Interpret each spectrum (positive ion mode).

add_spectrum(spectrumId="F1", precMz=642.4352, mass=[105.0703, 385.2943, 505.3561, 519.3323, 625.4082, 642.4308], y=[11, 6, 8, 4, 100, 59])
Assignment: Ion formula probably C38H60NO7+. (p = 0.51). Eluted at 5.0 min.
Structure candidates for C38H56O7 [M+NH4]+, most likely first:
CCCCCCCCCCCCCCCC(=O)OCC(O)C1OC(c2ccc(C)cc2)OC2COC(c3ccc(C)cc3)OC21 (in silico): 10%
not listed: 90%
Annotated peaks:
m/z 105.0703 C8H9+
m/z 385.2943 C22H41O5+
m/z 625.4082 C38H57O7+ loss of NH3
m/z 642.4308 C38H60NO7+ (precursor)

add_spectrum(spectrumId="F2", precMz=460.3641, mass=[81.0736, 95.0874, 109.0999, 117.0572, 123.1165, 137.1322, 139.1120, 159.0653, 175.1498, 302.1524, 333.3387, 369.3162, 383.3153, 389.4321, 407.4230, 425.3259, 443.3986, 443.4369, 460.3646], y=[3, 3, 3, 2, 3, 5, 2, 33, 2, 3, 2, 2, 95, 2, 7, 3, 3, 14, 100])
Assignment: Ion formula probably C25H50NO6+. Eluted at 4.8 min.
Annotated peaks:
m/z 137.1322 C10H17+
m/z 159.0653 C7H11O4+
m/z 383.3153 C23H43O4+ loss of C2H7NO2
m/z 460.3646 C25H50NO6+ (precursor)

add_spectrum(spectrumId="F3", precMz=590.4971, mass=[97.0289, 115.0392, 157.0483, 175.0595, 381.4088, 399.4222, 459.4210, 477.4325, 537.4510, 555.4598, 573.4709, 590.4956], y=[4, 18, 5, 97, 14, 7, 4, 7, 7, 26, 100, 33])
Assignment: Ion formula probably C33H68NO7+. This ion alone may not settle the call. (p = 0.56). Eluted at 4.8 min.
Annotated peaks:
m/z 115.0392 C5H7O3+
m/z 175.0595 C7H11O5+
m/z 381.4088 C26H53O+
m/z 477.4325 C31H57O3+ loss of C2H11NO4
m/z 537.4510 C33H61O5+ loss of 2 H2O + NH3
m/z 555.4598 C33H63O6+ loss of H2O + NH3
m/z 573.4709 C33H65O7+ loss of NH3
m/z 590.4956 C33H68NO7+ (precursor)

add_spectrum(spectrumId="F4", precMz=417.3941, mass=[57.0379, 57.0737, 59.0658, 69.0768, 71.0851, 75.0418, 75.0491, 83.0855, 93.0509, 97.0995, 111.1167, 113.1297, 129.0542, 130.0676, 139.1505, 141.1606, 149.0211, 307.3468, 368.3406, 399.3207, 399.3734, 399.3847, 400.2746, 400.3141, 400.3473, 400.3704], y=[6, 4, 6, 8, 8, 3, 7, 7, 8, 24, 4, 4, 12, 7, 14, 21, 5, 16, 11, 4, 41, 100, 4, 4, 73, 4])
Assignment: Neutral losses: H2O to 399.3847. Small ions: 83.0855 C6H11+, 71.0851 C5H11+. Eluted at 4.9 min.

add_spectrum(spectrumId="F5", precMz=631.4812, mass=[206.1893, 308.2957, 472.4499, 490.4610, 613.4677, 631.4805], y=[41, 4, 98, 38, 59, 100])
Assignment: Likely the lipid PE-Cer 32:2;O2 (C34H67N2O6P, [M+H]+). (p = 0.73). Eluted at 5.1 min.
Annotated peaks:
m/z 206.1893 C14H24N+
m/z 472.4499 C32H58NO+ loss of C2H10NO5P
m/z 490.4610 C32H60NO2+ loss of C2H8NO4P
m/z 613.4677 C34H66N2O5P+ loss of H2O
m/z 631.4805 C34H68N2O6P+ (precursor)

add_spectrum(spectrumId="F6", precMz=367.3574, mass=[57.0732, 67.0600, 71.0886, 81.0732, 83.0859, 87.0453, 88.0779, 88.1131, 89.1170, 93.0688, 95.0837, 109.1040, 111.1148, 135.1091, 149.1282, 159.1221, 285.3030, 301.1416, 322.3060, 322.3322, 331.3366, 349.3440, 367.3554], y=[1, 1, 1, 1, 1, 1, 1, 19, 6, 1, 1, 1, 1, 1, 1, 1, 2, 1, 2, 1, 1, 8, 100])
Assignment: Ion formula probably C24H47O2+. Eluted at 5.0 min.

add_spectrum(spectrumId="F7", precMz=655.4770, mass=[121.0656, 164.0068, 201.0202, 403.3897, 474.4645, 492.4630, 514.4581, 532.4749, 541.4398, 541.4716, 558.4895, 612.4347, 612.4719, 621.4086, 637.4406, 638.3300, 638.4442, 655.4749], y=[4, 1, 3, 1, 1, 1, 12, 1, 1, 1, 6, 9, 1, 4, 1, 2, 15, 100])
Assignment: Ion formula probably C34H69N2NaO6P+. Class: Organic phosphoric acids and derivatives. (p = 0.82). Eluted at 5.4 min.
Annotated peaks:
m/z 514.4581 C32H61NNaO2+ loss of C2H8NO4P
m/z 612.4347 C32H64NNaO6P+ loss of C2H5N
m/z 612.4719 C33H68NNaO5P+ loss of HNCO
m/z 655.4749 C34H69N2NaO6P+ (precursor)

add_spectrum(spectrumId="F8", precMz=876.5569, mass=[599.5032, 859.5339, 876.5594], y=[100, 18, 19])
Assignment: Likely formula C45H79O13P ([M+NH4]+, ion C45H83NO13P+). Class: Glycerophospholipids. (p = 0.82). Eluted at 4.9 min.
Annotated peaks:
m/z 599.5032 C39H67O4+
m/z 859.5339 C45H80O13P+ loss of NH3
m/z 876.5594 C45H83NO13P+ (precursor)

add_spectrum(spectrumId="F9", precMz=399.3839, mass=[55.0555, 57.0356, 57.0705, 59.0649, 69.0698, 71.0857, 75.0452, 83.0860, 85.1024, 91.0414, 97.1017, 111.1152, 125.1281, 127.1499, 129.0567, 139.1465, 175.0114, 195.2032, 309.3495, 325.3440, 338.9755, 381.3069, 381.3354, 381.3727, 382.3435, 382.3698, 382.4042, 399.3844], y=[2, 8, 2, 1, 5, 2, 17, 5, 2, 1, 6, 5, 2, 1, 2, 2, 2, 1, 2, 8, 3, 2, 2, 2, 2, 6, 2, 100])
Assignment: Small ions: 97.1017 C7H13+, 83.0860 C6H11+, 71.0857 C5H11+, 69.0698 C5H9+, 57.0705 C4H9+. Eluted at 5.0 min.

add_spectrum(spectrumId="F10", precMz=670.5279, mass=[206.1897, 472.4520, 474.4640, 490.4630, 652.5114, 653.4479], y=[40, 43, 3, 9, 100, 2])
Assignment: A weak lead: HexCer 32:2;O2, C38H71NO8, [M+H]+. (p = 0.59). Eluted at 5.3 min.
Annotated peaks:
m/z 206.1897 C14H24N+
m/z 472.4520 C32H58NO+ loss of C6H14O7
m/z 490.4630 C32H60NO2+ loss of C6H12O6
m/z 652.5114 C38H70NO7+ loss of H2O

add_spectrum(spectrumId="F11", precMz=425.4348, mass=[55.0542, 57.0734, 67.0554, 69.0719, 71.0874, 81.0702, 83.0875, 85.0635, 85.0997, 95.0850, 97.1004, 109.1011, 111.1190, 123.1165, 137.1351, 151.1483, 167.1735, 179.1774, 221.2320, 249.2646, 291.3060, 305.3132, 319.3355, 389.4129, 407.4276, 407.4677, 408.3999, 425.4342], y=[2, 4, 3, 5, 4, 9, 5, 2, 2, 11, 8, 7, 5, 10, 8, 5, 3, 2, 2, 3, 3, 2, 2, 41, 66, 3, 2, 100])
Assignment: Ion formula C28H57O2+; adduct and structure open. This ion alone may not settle the call. (p = 0.94). Eluted at 4.9 min.
Annotated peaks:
m/z 81.0702 C6H9+
m/z 95.0850 C7H11+
m/z 97.1004 C7H13+
m/z 109.1011 C8H13+
m/z 123.1165 C9H15+
m/z 151.1483 C11H19+
m/z 389.4129 C28H53+ loss of 2 H2O
m/z 425.4342 C28H57O2+ (precursor)

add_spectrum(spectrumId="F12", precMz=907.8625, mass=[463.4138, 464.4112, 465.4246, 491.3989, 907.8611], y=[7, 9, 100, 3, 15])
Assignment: Likely formula C28H58O3 ([2M+Na]+, ion C56H116NaO6+). This ion alone may not settle the call. (p = 0.71). Eluted at 4.9 min.
Annotated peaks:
m/z 465.4246 C28H58NaO3+
m/z 907.8611 C56H116NaO6+ (precursor)

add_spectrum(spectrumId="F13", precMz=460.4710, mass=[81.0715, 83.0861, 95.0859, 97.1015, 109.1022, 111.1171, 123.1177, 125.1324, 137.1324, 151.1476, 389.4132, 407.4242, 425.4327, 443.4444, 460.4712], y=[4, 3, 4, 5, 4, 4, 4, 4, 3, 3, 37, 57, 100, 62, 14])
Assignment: Likely formula C28H58O3 ([M+NH4]+, ion C28H62NO3+). Class: Fatty Acyls. (p = 0.86). Eluted at 5.0 min.
Structure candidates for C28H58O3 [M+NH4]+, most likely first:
OCCCCCCCCCCCCCCCCCCCCCCCCCCC(O)CO (in silico): 9%
octacosane-1,3,27-triol, CC(O)CCCCCCCCCCCCCCCCCCCCCCCC(O)CCO: 9%
not listed: 82%
Annotated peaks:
m/z 95.0859 C7H11+
m/z 97.1015 C7H13+
m/z 389.4132 C28H53+ loss of H9NO3
m/z 407.4242 C28H55O+ loss of 2 H2O + NH3
m/z 425.4327 C28H57O2+ loss of H2O + NH3
m/z 443.4444 C28H59O3+ loss of NH3
m/z 460.4712 C28H62NO3+ (precursor)

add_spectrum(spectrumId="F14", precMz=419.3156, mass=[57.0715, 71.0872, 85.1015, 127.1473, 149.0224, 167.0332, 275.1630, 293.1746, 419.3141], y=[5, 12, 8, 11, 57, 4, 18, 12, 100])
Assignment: [M+H]+ of C26H42O4; probably Diisononyl phthalate, CC(C)CCCCCCOC(=O)c1ccccc1C(=O)OCCCCCCC(C)C or a near isomer. (p = 0.88). Eluted at 4.8 min.
Structure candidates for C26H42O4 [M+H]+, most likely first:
Diisononyl phthalate, CC(C)CCCCCCOC(=O)c1ccccc1C(=O)OCCCCCCC(C)C: 48%
Bis(3,5,5-trimethylhexyl) phthalate, CC(CCOC(=O)c1ccccc1C(=O)OCCC(C)CC(C)(C)C)CC(C)(C)C: 8%
not listed: 44%
Annotated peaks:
m/z 85.1015 C6H13+
m/z 127.1473 C9H19+
m/z 149.0224 C8H5O3+
m/z 167.0332 C8H7O4+
m/z 275.1630 C17H23O3+ loss of C9H20O
m/z 293.1746 C17H25O4+ loss of C9H18
m/z 419.3141 C26H43O4+ (precursor)

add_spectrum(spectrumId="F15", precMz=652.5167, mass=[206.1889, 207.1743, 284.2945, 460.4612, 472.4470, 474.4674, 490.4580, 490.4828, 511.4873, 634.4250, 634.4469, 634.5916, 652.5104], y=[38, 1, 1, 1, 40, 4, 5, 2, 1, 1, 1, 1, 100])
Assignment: Likely the lipid HexCer 32:2;O2 (C38H71NO8, [M+H-H2O]+). (p = 0.84). Eluted at 5.3 min.
Annotated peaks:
m/z 206.1889 C14H24N+
m/z 474.4674 C32H60NO+ loss of C6H10O6
m/z 652.5104 C38H70NO7+ (precursor)

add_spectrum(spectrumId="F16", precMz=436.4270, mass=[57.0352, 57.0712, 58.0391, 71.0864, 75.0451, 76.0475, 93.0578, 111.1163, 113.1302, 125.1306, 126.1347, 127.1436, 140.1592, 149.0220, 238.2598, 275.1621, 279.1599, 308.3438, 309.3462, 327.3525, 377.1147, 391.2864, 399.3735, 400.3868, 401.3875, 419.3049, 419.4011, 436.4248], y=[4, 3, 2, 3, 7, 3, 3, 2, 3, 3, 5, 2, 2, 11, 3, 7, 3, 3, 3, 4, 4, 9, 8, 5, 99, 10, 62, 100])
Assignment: Neutral losses: NH3 to 419.4011, H2O + NH3 to 401.3875. Ranked ion formulas (unconfirmed): C27H54N3O+ 0.79. Top candidate: [M+H]+ of C27H53N3O. If C27H54N3O+: fragment formulas: 419.4011 C27H51N2O+, 401.3875 C27H49N2+. Eluted at 5.0 min.

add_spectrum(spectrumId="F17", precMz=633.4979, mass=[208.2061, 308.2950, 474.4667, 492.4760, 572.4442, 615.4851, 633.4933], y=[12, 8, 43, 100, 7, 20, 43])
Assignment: Likely the lipid PE-Cer 32:1;O2 (C34H69N2O6P, [M+H]+). (p = 0.74). Eluted at 5.4 min.
Annotated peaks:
m/z 208.2061 C14H26N+
m/z 308.2950 C20H38NO+
m/z 474.4667 C32H60NO+ loss of C2H10NO5P
m/z 492.4760 C32H62NO2+ loss of C2H8NO4P
m/z 572.4442 C32H63NO5P+ loss of C2H7NO
m/z 615.4851 C34H68N2O5P+ loss of H2O
m/z 633.4933 C34H70N2O6P+ (precursor)

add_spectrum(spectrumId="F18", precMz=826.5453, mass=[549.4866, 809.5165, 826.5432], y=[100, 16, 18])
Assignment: Likely the lipid PI 32:1 (C41H77O13P, [M+NH4]+). (p = 0.82). Eluted at 5.0 min.
Annotated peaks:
m/z 549.4866 C35H65O4+
m/z 809.5165 C41H78O13P+ loss of NH3
m/z 826.5432 C41H81NO13P+ (precursor)

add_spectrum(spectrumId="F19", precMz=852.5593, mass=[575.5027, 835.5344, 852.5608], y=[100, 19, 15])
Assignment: Likely formula C43H79O13P ([M+NH4]+, ion C43H83NO13P+). Class: Glycerophospholipids. (p = 0.82). Eluted at 5.2 min.
Annotated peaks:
m/z 575.5027 C37H67O4+
m/z 835.5344 C43H80O13P+ loss of NH3
m/z 852.5608 C43H83NO13P+ (precursor)

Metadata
Sample origin: Aedes albopictus
Run details: treatment: short day photoperiod (8h light:16h dark), diapause; material: eggs; method: QTOF positive mode; time: 11 days post-oviposition
Dataset: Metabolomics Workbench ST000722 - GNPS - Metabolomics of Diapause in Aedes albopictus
